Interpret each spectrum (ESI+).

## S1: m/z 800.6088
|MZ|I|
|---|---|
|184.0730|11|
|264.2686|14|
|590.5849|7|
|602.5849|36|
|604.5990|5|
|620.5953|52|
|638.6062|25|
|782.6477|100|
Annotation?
Tentative composition C45H85NO8P+. The selected precursor is its M+2 isotope peak. It comes off at 7.7 min.

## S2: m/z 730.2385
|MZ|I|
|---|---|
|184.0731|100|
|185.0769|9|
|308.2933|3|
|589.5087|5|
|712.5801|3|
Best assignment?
Formula candidates: C26H45NNaO21+ 0.19. It comes off at 6.2 min.

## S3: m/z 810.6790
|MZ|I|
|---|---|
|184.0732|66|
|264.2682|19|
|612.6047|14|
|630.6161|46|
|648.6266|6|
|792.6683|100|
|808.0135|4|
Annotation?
Mass differences fit H2O to 792.6683, C6H12O6 to 630.6161. It comes off at 6.7 min.

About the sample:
Organism or sample type: Mus musculus
Sample metadata: treatment: high-fat diet; time: 16 weeks of age; material: sciatic nerve; strain: C57BL/6
Title: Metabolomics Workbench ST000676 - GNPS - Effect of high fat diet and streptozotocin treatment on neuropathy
